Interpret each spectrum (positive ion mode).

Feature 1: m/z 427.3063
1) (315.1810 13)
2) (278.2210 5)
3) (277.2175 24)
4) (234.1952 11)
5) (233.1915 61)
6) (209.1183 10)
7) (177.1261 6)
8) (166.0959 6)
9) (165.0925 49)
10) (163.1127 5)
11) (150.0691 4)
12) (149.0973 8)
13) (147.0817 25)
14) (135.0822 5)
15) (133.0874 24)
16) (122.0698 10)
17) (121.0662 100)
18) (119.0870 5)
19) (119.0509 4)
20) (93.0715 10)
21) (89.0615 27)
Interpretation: Likely CC(C)(C)CC(C)(C)c1ccc(OCCOCCOCCOCCOCCO)cc1 (C24H42O6, [M+H]+). Likely class: Benzene and substituted derivatives. Eluted at 6.6 min.
Structure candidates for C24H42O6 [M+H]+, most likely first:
  CC(C)(C)CC(C)(C)c1ccc(OCCOCCOCCOCCOCCO)cc1 (72%)
  CCCCCC(C)(C)c1ccc(OCCOCCOCCOCCOCCO)cc1 (3%)
  something else (25%)
Peaks:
  315.1810 C16H27O6+ from *c1ccc(OCCOCCOCCOCCOCCO)cc1
  277.2175 C18H29O2+ from *CCOCCOc1ccc(C(C)(C)CC(C)(C)C)cc1
  233.1915 C16H25O+ from *CCOc1ccc(C(C)(C)CC(C)(C)C)cc1
  209.1183 C12H17O3+
  165.0925 C10H13O2+
  163.1127 C11H15O+
  149.0973 C10H13O+
  147.0817 C10H11O+
  135.0822 C9H11O+
  121.0662 C8H9O+
  119.0870 C9H11+
  119.0509 C8H7O+
  93.0715 C7H9+

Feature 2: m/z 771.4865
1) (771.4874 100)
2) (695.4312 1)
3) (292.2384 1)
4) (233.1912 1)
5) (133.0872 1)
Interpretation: Tentatively CCCCCCCCCc1ccc(OCCOCCOCCOCCOCCOCCOCCOCCOCCOCCOCCOCCO)cc1 or a related isomer (C39H72O13, [M+Na]+). Another ion of the same compound would help confirm this. Eluted at 7.0 min.
Peaks:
  771.4874 precursor
  133.0872 C6H13O3+

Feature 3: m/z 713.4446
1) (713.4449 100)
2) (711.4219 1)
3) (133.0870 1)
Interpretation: C36H66NaO12+; most likely C36H66O12 as [M+Na]+. No structure assigned. Another ion of the same compound would help confirm this. Eluted at 6.8 min.
Peaks:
  713.4449 precursor
  133.0870 C6H13O3+

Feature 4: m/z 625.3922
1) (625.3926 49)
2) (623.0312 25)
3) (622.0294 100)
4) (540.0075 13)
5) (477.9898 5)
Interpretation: Composition C32H58NaO10+; not identified further. Another ion of the same compound would help confirm this. Some main peaks are unassigned, so the spectrum may be mixed. Eluted at 6.9 min.

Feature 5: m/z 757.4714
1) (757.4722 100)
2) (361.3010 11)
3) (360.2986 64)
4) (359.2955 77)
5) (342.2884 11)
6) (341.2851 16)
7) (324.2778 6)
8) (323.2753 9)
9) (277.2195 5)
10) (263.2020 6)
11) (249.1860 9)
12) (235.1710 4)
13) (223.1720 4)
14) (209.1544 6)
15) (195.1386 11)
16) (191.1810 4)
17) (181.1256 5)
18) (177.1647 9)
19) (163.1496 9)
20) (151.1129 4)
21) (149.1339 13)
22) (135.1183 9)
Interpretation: C38H70NaO13+; most likely C38H70O13 as [M+Na]+. No structure assigned. Another ion of the same compound would help confirm this. Eluted at 6.8 min.
Peaks:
  757.4722 precursor
  277.2195 C18H29O2+
  235.1710 C15H23O2+
  223.1720 C14H23O2+
  195.1386 C12H19O2+
  191.1810 C14H23+
  177.1647 C13H21+
  163.1496 C12H19+
  151.1129 C10H15O+
  149.1339 C11H17+
  135.1183 C10H15+

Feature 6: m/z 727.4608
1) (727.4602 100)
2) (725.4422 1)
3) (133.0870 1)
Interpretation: Ion formula probably C37H68NaO12+. This scan alone may not settle the call. Eluted at 6.9 min.

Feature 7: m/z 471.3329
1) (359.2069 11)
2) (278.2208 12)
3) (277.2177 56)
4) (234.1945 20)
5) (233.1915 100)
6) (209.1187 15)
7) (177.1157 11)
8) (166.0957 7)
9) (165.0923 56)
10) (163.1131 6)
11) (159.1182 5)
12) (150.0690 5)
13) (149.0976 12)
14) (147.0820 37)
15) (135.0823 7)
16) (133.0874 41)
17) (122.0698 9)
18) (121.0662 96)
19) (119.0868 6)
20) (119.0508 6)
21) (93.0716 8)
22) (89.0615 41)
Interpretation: [M+H]+ of C26H46O7; best candidate, uncertain: CC(C)(C)CC(C)(C)c1ccc(OCCOCCOCCOCCOCCOCCO)cc1. Eluted at 6.6 min.
Structure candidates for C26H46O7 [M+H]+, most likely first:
  CC(C)(C)CC(C)(C)c1ccc(OCCOCCOCCOCCOCCOCCO)cc1 (64%)
  something else (36%)
Peaks:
  359.2069 C18H31O7+
  277.2177 C18H29O2+
  233.1915 C16H25O+
  209.1187 C12H17O3+
  165.0923 C10H13O2+
  163.1131 C11H15O+
  159.1182 C12H15+
  149.0976 C10H13O+
  147.0820 C10H11O+
  135.0823 C9H11O+
  121.0662 C8H9O+
  119.0868 C9H11+
  119.0508 C8H7O+
  93.0716 C7H9+

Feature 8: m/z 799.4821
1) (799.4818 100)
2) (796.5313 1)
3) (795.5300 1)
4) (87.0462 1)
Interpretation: Composition C40H72NaO14+; not identified further. Another ion of the same compound would help confirm this. Eluted at 7.1 min.

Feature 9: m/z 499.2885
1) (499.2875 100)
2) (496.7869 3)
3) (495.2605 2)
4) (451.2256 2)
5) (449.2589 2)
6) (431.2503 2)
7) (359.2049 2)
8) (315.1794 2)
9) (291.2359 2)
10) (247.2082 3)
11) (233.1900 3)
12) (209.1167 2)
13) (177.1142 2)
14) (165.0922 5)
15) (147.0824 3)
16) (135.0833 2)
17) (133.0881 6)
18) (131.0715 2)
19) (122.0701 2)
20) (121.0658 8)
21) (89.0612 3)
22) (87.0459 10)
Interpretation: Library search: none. Formula: undetermined. Small ions: 89.0612 C4H9O2+, 87.0459 C4H7O2+. Eluted at 7.0 min.

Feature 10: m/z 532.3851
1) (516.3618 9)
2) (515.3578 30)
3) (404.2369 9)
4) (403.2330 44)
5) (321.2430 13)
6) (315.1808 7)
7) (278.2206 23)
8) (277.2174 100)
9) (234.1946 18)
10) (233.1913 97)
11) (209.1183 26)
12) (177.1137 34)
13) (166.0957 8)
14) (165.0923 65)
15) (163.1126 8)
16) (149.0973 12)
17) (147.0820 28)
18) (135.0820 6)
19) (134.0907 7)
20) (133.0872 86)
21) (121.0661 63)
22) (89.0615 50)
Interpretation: Likely CC(C)(C)CC(C)(C)c1ccc(OCCOCCOCCOCCOCCOCCOCCO)cc1 (C28H50O8, [M+NH4]+). Eluted at 6.7 min.
Structure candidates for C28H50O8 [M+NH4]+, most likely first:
  CC(C)(C)CC(C)(C)c1ccc(OCCOCCOCCOCCOCCOCCOCCO)cc1 (76%)
  something else (24%)
Peaks:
  403.2330 C20H35O8+ from *c1ccc(OCCOCCOCCOCCOCCOCCOCCO)cc1
  315.1808 C16H27O6+
  277.2174 C18H29O2+ from *CCOCCOc1ccc(C(C)(C)CC(C)(C)C)cc1
  233.1913 C16H25O+ from *CCOc1ccc(C(C)(C)CC(C)(C)C)cc1
  209.1183 C12H17O3+
  165.0923 C10H13O2+
  163.1126 C11H15O+
  149.0973 C10H13O+
  147.0820 C10H11O+
  135.0820 C9H11O+
  121.0661 C8H9O+

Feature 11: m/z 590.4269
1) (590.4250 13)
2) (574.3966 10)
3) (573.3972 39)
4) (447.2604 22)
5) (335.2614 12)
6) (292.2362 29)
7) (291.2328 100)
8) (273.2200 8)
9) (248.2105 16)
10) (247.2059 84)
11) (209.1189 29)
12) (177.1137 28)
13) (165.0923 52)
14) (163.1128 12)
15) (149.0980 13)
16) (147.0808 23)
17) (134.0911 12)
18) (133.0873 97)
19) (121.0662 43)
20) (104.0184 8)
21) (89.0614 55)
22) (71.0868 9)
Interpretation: Tentatively CCCCCCCCCc1ccc(OCCOCCOCCOCCOCCOCCOCCOCCO)cc1 or a related isomer (C31H56O9, [M+NH4]+). Likely class: Phenol ethers. Eluted at 7.0 min.
Structure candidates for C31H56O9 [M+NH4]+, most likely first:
  CCCCCCCCCc1ccc(OCCOCCOCCOCCOCCOCCOCCOCCO)cc1 (30%)
  CCCCCCC(C)(C)c1ccc(OCCOCCOCCOCCOCCOCCOCCOCCO)cc1 (20%)
  something else (50%)
Peaks:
  590.4250 precursor
  574.3966 C30H56NO9+
  447.2604 C22H39O9+
  291.2328 C19H31O2+
  247.2059 C17H27O+
  209.1189 C12H17O3+
  165.0923 C10H13O2+
  163.1128 C11H15O+
  149.0980 C10H13O+
  147.0808 C10H11O+
  121.0662 C8H9O+
  71.0868 C5H11+

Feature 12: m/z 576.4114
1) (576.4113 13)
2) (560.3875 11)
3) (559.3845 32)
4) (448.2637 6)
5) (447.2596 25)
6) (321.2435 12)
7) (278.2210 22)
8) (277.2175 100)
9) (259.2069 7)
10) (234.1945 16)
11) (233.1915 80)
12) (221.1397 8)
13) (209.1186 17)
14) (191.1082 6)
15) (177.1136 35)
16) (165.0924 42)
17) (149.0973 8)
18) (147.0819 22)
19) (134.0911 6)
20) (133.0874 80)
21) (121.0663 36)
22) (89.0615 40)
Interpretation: [M+NH4]+ of C30H54O9; best candidate, uncertain: Anapoe-X-114, CC(C)(C)CC(C)(C)c1ccc(OCCOCCOCCOCCOCCOCCOCCOCCO)cc1. Likely class: Benzene and substituted derivatives. Eluted at 6.7 min.
Structure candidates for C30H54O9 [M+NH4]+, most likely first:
  Anapoe-X-114, CC(C)(C)CC(C)(C)c1ccc(OCCOCCOCCOCCOCCOCCOCCOCCO)cc1 (59%)
  something else (41%)
Peaks:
  576.4113 precursor
  559.3845 C30H55O9+
  447.2596 C22H39O9+
  277.2175 C18H29O2+
  259.2069 C18H27O+
  233.1915 C16H25O+
  221.1397 C10H21O5+
  209.1186 C12H17O3+
  191.1082 C12H15O2+
  177.1136 C8H17O4+
  165.0924 C10H13O2+
  149.0973 C10H13O+
  147.0819 C10H11O+
  133.0874 C6H13O3+
  121.0663 C8H9O+
  89.0615 C4H9O2+

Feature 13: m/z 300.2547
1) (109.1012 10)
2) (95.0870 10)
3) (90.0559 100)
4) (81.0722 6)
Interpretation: Tentatively Ala-C14:0, CCCCCCCCCCCCCC(=O)NC(C)C(=O)O or a related isomer (C17H33NO3, [M+H]+). Likely class: Carboxylic acids and derivatives. Eluted at 7.0 min.
Structure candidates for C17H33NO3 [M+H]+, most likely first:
  Ala-C14:0, CCCCCCCCCCCCCC(=O)NC(C)C(=O)O (27%)
  2-[methyl(tetradecanoyl)amino]acetic acid, CCCCCCCCCCCCCC(=O)N(C)CC(=O)O (12%)
  something else (61%)
Peaks:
  109.1012 C8H13+
  95.0870 C7H11+
  90.0559 C3H8NO2+

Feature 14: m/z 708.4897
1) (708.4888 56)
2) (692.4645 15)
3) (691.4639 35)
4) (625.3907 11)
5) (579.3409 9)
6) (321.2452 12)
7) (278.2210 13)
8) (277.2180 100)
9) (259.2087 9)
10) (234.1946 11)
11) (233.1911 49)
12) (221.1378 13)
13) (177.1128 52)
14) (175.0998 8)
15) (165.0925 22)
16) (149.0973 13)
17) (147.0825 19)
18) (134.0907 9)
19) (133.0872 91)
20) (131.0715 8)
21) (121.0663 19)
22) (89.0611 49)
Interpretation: C36H70NO12+; most likely C36H66O12 as [M+NH4]+. No structure assigned. Eluted at 6.8 min.
Structure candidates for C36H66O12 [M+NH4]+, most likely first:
  Octoxynol-11, CC(C)(C)CC(C)(C)c1ccc(OCCOCCOCCOCCOCCOCCOCCOCCOCCOCCOCCO)cc1 (41%)
  CCCCCCCCc1ccc(OCCOCCOCCOCCOCCOCCOCCOCCOCCOCCOCCO)cc1 (20%)
  something else (39%)
Peaks:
  708.4888 precursor
  691.4639 C36H67O12+
  579.3409 C28H51O12+
  321.2452 C20H33O3+
  277.2180 C18H29O2+
  259.2087 C18H27O+
  233.1911 C16H25O+
  177.1128 C8H17O4+
  165.0925 C10H13O2+
  149.0973 C10H13O+
  147.0825 C10H11O+
  133.0872 C6H13O3+
  131.0715 C6H11O3+
  121.0663 C8H9O+
  89.0611 C4H9O2+

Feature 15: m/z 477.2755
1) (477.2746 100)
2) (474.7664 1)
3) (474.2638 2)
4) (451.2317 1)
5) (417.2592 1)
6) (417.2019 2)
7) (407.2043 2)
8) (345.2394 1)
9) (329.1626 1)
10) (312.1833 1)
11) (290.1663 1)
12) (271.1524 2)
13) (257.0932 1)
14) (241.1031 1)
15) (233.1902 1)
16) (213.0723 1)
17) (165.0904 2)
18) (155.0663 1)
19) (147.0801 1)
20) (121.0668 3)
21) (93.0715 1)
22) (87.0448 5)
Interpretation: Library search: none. Formula: undetermined. Precursor loses C2H4O2 to 417.2592. Small ions: 121.0668 C8H9O+, 93.0715 C7H9+, 87.0448 C4H7O2+. Eluted at 7.0 min.

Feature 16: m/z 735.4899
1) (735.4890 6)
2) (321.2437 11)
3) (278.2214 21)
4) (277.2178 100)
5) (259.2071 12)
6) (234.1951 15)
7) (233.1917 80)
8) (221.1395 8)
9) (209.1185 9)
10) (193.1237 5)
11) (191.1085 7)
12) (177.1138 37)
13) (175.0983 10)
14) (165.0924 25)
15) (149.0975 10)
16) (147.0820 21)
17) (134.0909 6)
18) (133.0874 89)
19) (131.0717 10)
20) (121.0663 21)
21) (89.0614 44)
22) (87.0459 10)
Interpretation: Tentatively CCCCCCCCc1ccc(OCCOCCOCCOCCOCCOCCOCCOCCOCCOCCOCCOCCO)cc1 or a related isomer (C38H70O13, [M+H]+). Eluted at 6.6 min.
Structure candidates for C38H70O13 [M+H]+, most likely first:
  CC(C)(C)CC(C)(C)c1ccc(OCCOCCOCCOCCOCCOCCOCCOCCOCCOCCOCCOCCO)cc1 (30%)
  CCCCCCCCc1ccc(OCCOCCOCCOCCOCCOCCOCCOCCOCCOCCOCCOCCO)cc1 (16%)
  something else (54%)
Peaks:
  735.4890 precursor
  321.2437 C20H33O3+
  277.2178 C18H29O2+
  259.2071 C18H27O+
  233.1917 C16H25O+
  221.1395 C10H21O5+
  209.1185 C12H17O3+
  193.1237 C12H17O2+
  191.1085 C12H15O2+
  177.1138 C8H17O4+
  175.0983 C8H15O4+
  165.0924 C10H13O2+
  149.0975 C10H13O+
  147.0820 C10H11O+
  133.0874 C6H13O3+
  131.0717 C6H11O3+
  121.0663 C8H9O+
  89.0614 C4H9O2+
  87.0459 C4H7O2+

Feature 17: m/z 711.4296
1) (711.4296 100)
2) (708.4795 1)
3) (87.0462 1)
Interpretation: Composition C36H64NaO12+; not identified further. Another ion of the same compound would help confirm this. Eluted at 7.1 min.

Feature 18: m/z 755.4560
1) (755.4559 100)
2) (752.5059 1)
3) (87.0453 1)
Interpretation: Composition C38H68NaO13+; not identified further. Another ion of the same compound would help confirm this. Eluted at 7.1 min.

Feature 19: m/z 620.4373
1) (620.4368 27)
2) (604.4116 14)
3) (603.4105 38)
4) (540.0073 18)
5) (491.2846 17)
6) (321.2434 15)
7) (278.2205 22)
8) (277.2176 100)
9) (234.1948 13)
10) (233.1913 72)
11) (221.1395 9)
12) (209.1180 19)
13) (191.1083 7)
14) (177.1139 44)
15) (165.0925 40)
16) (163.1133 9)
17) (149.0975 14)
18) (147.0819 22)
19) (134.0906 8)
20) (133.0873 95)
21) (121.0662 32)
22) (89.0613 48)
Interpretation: [M+NH4]+ of C32H58O10; best candidate, uncertain: Igepal CA, CC(C)(C)CC(C)(C)c1ccc(OCCOCCOCCOCCOCCOCCOCCOCCOCCO)cc1. Eluted at 6.7 min.
Structure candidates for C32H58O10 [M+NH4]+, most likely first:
  Igepal CA, CC(C)(C)CC(C)(C)c1ccc(OCCOCCOCCOCCOCCOCCOCCOCCOCCO)cc1 (57%)
  CCCCCCCCc1ccc(OCCOCCOCCOCCOCCOCCOCCOCCOCCO)cc1 (13%)
  something else (30%)
Peaks:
  620.4368 precursor
  603.4105 C32H59O10+
  321.2434 C20H33O3+
  277.2176 C18H29O2+
  233.1913 C16H25O+
  221.1395 C10H21O5+
  209.1180 C12H17O3+
  191.1083 C12H15O2+
  177.1139 C8H17O4+
  165.0925 C10H13O2+
  163.1133 C11H15O+
  149.0975 C10H13O+
  147.0819 C10H11O+
  133.0873 C6H13O3+
  121.0662 C8H9O+
  89.0613 C4H9O2+

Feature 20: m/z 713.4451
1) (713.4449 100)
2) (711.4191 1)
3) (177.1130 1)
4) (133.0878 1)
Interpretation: C36H66NaO12+; most likely C36H66O12 as [M+Na]+. No structure assigned. Another ion of the same compound would help confirm this. Eluted at 6.8 min.
Peaks:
  713.4449 precursor
  177.1130 C8H17O4+
  133.0878 C6H13O3+

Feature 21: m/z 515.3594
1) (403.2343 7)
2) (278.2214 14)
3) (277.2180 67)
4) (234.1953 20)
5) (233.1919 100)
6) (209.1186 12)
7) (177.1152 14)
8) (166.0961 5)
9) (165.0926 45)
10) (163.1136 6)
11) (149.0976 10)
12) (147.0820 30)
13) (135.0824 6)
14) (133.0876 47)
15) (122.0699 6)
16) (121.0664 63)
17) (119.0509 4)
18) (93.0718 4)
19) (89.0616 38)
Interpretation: [M+H]+ of C28H50O8; best candidate, uncertain: CC(C)(C)CC(C)(C)c1ccc(OCCOCCOCCOCCOCCOCCOCCO)cc1. Likely class: Benzene and substituted derivatives. Eluted at 6.6 min.
Structure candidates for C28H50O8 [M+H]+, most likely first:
  CC(C)(C)CC(C)(C)c1ccc(OCCOCCOCCOCCOCCOCCOCCO)cc1 (65%)
  CCCCCCCCc1ccc(OCCOCCOCCOCCOCCOCCOCCO)cc1 (3%)
  something else (32%)
Peaks:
  403.2343 C20H35O8+
  277.2180 C18H29O2+
  233.1919 C16H25O+
  209.1186 C12H17O3+
  165.0926 C10H13O2+
  163.1136 C11H15O+
  149.0976 C10H13O+
  147.0820 C10H11O+
  135.0824 C9H11O+
  121.0664 C8H9O+
  119.0509 C8H7O+
  93.0718 C7H9+

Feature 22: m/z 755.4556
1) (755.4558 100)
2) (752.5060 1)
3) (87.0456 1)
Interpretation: Composition C38H68NaO13+; not identified further. Another ion of the same compound would help confirm this. Eluted at 7.1 min.

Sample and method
Organism: Homo sapiens
Instrument: maXis
Preparation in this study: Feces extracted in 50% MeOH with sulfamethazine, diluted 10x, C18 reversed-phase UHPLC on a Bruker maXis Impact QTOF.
Sample: extract: 50% methanol; material: feces; treatment: with buffer; method: C18 RP-UHPLC, Bruker maXis Impact; clinical group: HIV infection with opioid and methamphetamine addiction
Project: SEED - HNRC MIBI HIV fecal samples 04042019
